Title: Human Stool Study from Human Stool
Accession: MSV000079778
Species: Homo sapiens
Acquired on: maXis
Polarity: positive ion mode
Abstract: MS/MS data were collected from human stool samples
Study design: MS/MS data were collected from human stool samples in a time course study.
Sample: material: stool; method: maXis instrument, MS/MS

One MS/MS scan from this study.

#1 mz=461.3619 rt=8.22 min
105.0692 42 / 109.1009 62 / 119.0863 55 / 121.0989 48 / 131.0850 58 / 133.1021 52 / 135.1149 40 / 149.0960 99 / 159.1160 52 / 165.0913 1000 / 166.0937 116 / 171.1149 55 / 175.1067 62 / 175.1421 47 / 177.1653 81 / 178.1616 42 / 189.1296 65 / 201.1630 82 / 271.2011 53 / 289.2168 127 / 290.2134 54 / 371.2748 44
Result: Ion formula probably C29H49O4+. Likely class: Prenol lipids. Estimated probability 0.64.
Assigned peaks: 289.2168 C19H29O2+; 201.1630 C15H21+; 165.0913 C10H13O2+; 159.1160 C12H15+; 149.0960 C10H13O+; 133.1021 C10H13+; 131.0850 C10H11+; 119.0863 C9H11+; 109.1009 C8H13+; 105.0692 C8H9+
Chance of each structure for C29H48O4 [M+H]+: 13'-carboxy-alpha-tocopherol, Cc1c(C)c2c(c(C)c1O)CCC(C)(CCCC(C)CCCC(C)CCCC(C)C(=O)O)O2 0.39; not listed 0.61
